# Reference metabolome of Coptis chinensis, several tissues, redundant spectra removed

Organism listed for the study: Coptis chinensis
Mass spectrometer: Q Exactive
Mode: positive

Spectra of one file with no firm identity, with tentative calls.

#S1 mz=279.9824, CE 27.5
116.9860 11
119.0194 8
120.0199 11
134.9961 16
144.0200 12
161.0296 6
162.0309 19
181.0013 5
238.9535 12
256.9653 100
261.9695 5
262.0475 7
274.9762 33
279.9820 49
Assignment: Likely inorganic or metal-containing ion. Estimated probability 0.80.

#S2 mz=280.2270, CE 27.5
67.0551 51 C5H7+
79.0551 35 C6H7+
81.0706 52 C6H9+
91.0545 26 C7H7+
93.0705 42 C7H9+
95.0860 41 C7H11+
97.1018 26 C7H13+
107.0860 45 C8H11+
119.0857 34 C9H11+
121.1015 75 C9H13+
135.1171 43 C10H15+
151.1116 33 C10H15O+
263.2004 100 C17H27O2+
280.2275 74 precursor
Assignment: Tentative composition C17H30NO2+. Estimated probability 0.88.

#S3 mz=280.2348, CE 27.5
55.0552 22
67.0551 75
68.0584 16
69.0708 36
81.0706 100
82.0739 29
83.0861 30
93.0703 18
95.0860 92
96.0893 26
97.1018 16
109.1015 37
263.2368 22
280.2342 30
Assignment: Small ions: 97.1018 C7H13+, 83.0861 C6H11+.

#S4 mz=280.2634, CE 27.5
55.0552 38 C4H7+
57.0709 23 C4H9+
67.0551 62 C5H7+
69.0707 67 C5H9+
81.0706 96 C6H9+
83.0863 56 C6H11+
93.0706 25 C7H9+
95.0861 100 C7H11+
97.1017 34 C7H13+
109.1017 58 C8H13+
133.1014 25 C10H13+
245.2267 41 C18H29+
263.2370 43 C18H31O+
280.2639 79 precursor
Assignment: A weak lead: SPB 18:2;O2, C18H35NO2, [M+H-H2O]+. Estimated probability 0.61.

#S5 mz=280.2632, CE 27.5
55.0552 37 C4H7+
57.0709 26 C4H9+
67.0551 65 C5H7+
69.0707 48 C5H9+
81.0707 100 C6H9+
83.0863 57 C6H11+
93.0705 25 C7H9+
95.0860 85 C7H11+
109.1015 55 C8H13+
121.1014 25 C9H13+
123.1171 26 C9H15+
245.2271 37 C18H29+
263.2370 50 C18H31O+
280.2637 54 precursor
Assignment: A weak lead: FA 18:2 amide, C18H33NO, [M+H]+. Estimated probability 0.65.

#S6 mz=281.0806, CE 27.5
81.0705 2
91.0545 2
95.0858 3
113.0600 9
160.0517 3
183.0806 4
197.0600 10 C13H9O2+
207.0802 9 C15H11O+
235.0751 9 C16H11O2+
238.0621 29 C15H10O3+•
253.0856 100 C16H13O3+
281.0807 76 precursor
Assignment: C17H13O4+; most likely C17H12O4 as [M+H]+. No structure assigned. Estimated probability 0.84.

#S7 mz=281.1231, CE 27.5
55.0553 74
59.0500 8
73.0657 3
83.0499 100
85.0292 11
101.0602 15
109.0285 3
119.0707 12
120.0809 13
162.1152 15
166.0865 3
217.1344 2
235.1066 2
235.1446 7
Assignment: Neutral losses: C6H10O5 to 119.0707, C6H12O6 to 101.0602. Small ions: 120.0809 C8H10N+, 119.0707 C5H11O3+, 101.0602 C5H9O2+.

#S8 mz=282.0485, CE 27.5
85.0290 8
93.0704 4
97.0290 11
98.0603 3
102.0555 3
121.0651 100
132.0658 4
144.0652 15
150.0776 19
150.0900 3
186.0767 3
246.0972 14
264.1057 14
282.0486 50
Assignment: Small ions: 150.0776 C6H8N5+, 144.0652 C6H10NO3+, 97.0290 C5H5O2+, 85.0290 C4H5O2+.

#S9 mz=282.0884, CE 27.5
85.0290 4 C4H5O2+
193.0643 5 C14H9O+
208.0880 5 C13H10N3+
218.0719 3 C14H8N3+
221.0596 8
222.0671 4 C13H8N3O+
235.0762 4
236.0830 5 C14H10N3O+
239.0701 28
249.0540 9
252.0774 4 C14H10N3O2+
263.0701 4
267.0649 57 C14H9N3O3+•
282.0882 100 precursor
Assignment: C15H12N3O3+; most likely C15H11N3O3 as [M+H]+. No structure assigned. Estimated probability 0.72.

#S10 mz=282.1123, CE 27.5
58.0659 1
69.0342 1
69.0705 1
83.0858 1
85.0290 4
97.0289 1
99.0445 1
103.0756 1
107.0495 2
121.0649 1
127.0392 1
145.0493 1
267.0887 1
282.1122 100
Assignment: Small ions: 121.0649 C8H9O+, 107.0495 C7H7O+, 103.0756 C5H11O2+, 99.0445 C5H7O2+, 97.0289 C5H5O2+, 85.0290 C4H5O2+, 83.0858 C6H11+, 69.0705 C5H9+, 69.0342 C4H5O+.

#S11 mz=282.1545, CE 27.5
69.0341 4 C4H5O+
85.0291 26 C4H5O2+
85.0656 10 C5H9O+
93.0704 5 C7H9+
97.0289 5 C5H5O2+
121.0650 100 C8H9O+
127.0389 7 C6H7O3+
144.0657 4
145.0499 11 C6H9O4+
150.0915 6 C9H12NO+
152.0706 7 C8H10NO2+
162.0761 4
178.0862 8 C10H12NO2+
264.1228 4
Assignment: C11H24NO7+; most likely C11H20O7 as [M+NH4]+. No structure assigned. Estimated probability 0.84.
Structure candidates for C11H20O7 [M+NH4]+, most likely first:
CC(C)CC(=O)OC1OC(CO)C(O)C(O)C1O (6%)
CC(=CCOC1OC(CO)C(O)C(O)C1O)CO (6%)
something else (88%)

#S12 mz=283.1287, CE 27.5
84.0451 19 C4H6NO+
91.0549 3
119.0493 4
130.0500 18 C5H8NO3+
137.0599 100 C8H9O2+
154.0863 16 C8H12NO2+
220.0971 4 C12H14NO3+
237.0944 3
237.1231 3
266.1021 15 C13H16NO5+
283.1283 18 precursor
Assignment: [M+H]+ of C13H18N2O5; best candidate, uncertain: NC(CCC(=O)NCCc1ccc(O)c(O)c1)C(=O)O. Class: Carboxylic acids and derivatives. Estimated probability 0.57.
Structure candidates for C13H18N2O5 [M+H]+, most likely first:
NC(CCC(=O)NCCc1ccc(O)c(O)c1)C(=O)O (57%)
NC(=O)CCC(NCCc1ccc(O)c(O)c1)C(=O)O (3%)
something else (40%)

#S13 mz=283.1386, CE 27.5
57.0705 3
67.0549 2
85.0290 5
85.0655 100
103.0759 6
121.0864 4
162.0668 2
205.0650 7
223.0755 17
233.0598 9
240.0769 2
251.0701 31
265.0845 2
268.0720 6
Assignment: Small ions: 103.0759 C5H11O2+, 85.0655 C5H9O+.

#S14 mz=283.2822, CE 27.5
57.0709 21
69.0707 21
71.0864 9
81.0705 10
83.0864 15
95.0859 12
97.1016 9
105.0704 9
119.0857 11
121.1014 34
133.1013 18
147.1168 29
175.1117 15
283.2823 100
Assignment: Small ions: 81.0705 C6H9+.

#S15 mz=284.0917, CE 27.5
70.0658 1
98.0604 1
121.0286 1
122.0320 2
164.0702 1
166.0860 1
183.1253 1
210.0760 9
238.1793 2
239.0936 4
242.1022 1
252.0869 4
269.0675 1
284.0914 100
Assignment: Small ions: 98.0604 C5H8NO+, 70.0658 C4H8N+.
